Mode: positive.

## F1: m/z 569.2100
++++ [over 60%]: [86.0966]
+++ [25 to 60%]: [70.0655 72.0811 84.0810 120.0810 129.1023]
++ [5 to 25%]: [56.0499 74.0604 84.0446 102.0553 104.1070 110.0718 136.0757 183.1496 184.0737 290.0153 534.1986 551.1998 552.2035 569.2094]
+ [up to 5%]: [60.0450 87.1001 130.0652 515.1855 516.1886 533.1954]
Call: By mass alone: 136.0757 C8H10NO+, 129.1023 C6H13N2O+, 120.0810 C8H10N+, 104.1070 C5H14NO+, 102.0553 C4H8NO2+, 86.0966 C5H12N+, 84.0810 C5H10N+, 84.0446 C4H6NO+, 74.0604 C3H8NO+, 72.0811 C4H10N+, 70.0655 C4H8N+, 56.0499 C3H6N+. Candidate ion formulas, none certain: C27H34N2NaO10+ (score 0.24, explains 89%); C24H33N4O12+ (score 0.16, explains 94%). tR 3.7 min.

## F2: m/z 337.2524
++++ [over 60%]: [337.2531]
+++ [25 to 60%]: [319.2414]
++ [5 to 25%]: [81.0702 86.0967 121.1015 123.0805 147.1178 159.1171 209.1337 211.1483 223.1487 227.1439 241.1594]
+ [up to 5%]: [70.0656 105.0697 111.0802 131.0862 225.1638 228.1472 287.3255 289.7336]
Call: Mass differences fit H2O to 319.2414. By mass alone: 159.1171 C12H15+, 131.0862 C10H11+, 123.0805 C8H11O+, 121.1015 C9H13+, 105.0697 C8H9+, 86.0967 C5H12N+, 81.0702 C6H9+, 70.0656 C4H8N+. tR 3.7 min.

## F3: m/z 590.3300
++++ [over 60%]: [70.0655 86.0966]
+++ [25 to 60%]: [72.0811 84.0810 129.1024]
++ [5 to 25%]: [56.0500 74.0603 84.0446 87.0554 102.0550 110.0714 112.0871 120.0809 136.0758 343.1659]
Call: By mass alone: 136.0758 C8H10NO+, 129.1024 C6H13N2O+, 120.0809 C8H10N+, 112.0871 C5H10N3+, 110.0714 C5H8N3+, 102.0550 C4H8NO2+, 87.0554 C3H7N2O+, 86.0966 C5H12N+, 84.0810 C5H10N+, 84.0446 C4H6NO+, 74.0603 C3H8NO+, 72.0811 C4H10N+, 70.0655 C4H8N+, 56.0500 C3H6N+. tR 3.8 min.

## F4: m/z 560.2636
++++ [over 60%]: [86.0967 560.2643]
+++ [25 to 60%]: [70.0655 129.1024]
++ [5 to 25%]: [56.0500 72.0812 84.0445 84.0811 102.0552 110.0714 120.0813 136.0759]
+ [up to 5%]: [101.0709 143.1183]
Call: By mass alone: 136.0759 C8H10NO+, 129.1024 C6H13N2O+, 120.0813 C8H10N+, 110.0714 C5H8N3+, 102.0552 C4H8NO2+, 86.0967 C5H12N+, 84.0811 C5H10N+, 84.0445 C4H6NO+, 72.0812 C4H10N+, 70.0655 C4H8N+, 56.0500 C3H6N+. tR 3.7 min.

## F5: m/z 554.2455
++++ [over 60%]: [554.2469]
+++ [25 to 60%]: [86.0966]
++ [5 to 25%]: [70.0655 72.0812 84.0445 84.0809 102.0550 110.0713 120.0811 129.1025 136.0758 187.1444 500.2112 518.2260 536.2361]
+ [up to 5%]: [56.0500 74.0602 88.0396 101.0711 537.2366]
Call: Mass differences fit H2O to 536.2361, 2 H2O to 518.2260. By mass alone: 136.0758 C8H10NO+, 129.1025 C6H13N2O+, 120.0811 C8H10N+, 110.0713 C5H8N3+, 102.0550 C4H8NO2+, 101.0711 C4H9N2O+, 88.0396 C3H6NO2+, 86.0966 C5H12N+, 84.0809 C5H10N+, 84.0445 C4H6NO+, 74.0602 C3H8NO+, 72.0812 C4H10N+, 70.0655 C4H8N+, 56.0500 C3H6N+. Candidate ion formulas, none certain: C24H36N5O10+ (score 0.18, explains 97%). tR 3.7 min.

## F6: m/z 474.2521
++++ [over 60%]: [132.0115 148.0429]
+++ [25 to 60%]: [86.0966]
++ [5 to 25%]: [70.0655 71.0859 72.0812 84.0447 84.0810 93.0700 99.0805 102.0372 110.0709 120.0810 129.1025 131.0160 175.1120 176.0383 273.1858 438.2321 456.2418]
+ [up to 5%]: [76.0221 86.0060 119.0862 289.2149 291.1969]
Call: Ion C23H40NO7S+, likely [M+H]+ of C23H39NO7S; structure open. tR 3.8 min.
Peak formulas, by exact mass: 70.0655 C4H8N+; 71.0859 C5H11+; 72.0812 C4H10N+; 76.0221 C2H6NS+; 84.0447 C4H6NO+; 84.0810 C5H10N+; 86.0060 C3H4NS+; 86.0966 C5H12N+; 93.0700 C7H9+; 99.0805 C6H11O+; 102.0372 C4H8NS+; 119.0862 C9H11+; 120.0810 C8H10N+; 131.0160 C5H7O2S+; 132.0115 C4H6NO2S+; 148.0429 C5H10NO2S+; 175.1120 C12H15O+; 176.0383 C6H10NO3S+; 273.1858 C18H25O2+; 291.1969 C18H27O3+ (loss of C5H13NO4S); 438.2321 C23H36NO5S+ (loss of 2 H2O); 456.2418 C23H38NO6S+ (loss of H2O)

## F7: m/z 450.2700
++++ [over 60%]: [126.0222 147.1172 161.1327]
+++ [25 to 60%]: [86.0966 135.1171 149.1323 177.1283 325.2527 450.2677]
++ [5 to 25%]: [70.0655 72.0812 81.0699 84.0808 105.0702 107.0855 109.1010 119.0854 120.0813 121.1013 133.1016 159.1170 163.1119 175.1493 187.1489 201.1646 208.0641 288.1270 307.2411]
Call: [M+H-2H2O]+ of C25H43NO6S; a weak lead is CC(CC(=O)NCCS(=O)(=O)O)C1CCC2C3C(O)CC4CC(O)CCC4(C)C3CCC12C or something close to it. Class: Steroids and steroid derivatives. tR 3.8 min.
Peak formulas, by exact mass: 70.0655 C4H8N+; 72.0812 C4H10N+; 81.0699 C6H9+; 84.0808 C5H10N+; 86.0966 C5H12N+; 105.0702 C8H9+; 107.0855 C8H11+; 109.1010 C8H13+; 119.0854 C9H11+; 120.0813 C8H10N+; 121.1013 C9H13+; 126.0222 C2H8NO3S+; 133.1016 C10H13+; 135.1171 C10H15+; 147.1172 C11H15+; 149.1323 C11H17+; 159.1170 C12H15+; 161.1327 C12H17+; 163.1119 C11H15O+; 175.1493 C13H19+; 177.1283 C12H17O+; 187.1489 C14H19+; 201.1646 C15H21+; 208.0641 C7H14NO4S+; 288.1270 C13H22NO4S+ (loss of C12H18); 325.2527 C23H33O+ (loss of C2H7NO3S); 450.2677 precursor

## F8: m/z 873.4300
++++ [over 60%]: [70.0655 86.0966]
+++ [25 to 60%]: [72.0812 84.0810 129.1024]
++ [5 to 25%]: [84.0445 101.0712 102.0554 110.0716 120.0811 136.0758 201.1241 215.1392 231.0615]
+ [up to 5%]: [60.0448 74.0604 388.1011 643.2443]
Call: By mass alone: 136.0758 C8H10NO+, 129.1024 C6H13N2O+, 120.0811 C8H10N+, 110.0716 C5H8N3+, 102.0554 C4H8NO2+, 101.0712 C4H9N2O+, 86.0966 C5H12N+, 84.0810 C5H10N+, 84.0445 C4H6NO+, 72.0812 C4H10N+, 70.0655 C4H8N+. tR 3.7 min.

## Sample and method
Species: Mus musculus
Mass spectrometer: Q Exactive
Method: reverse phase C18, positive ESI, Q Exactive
Extract: methanol-water (1:1)
Title: ABX 3D Mouse Plates 1-16
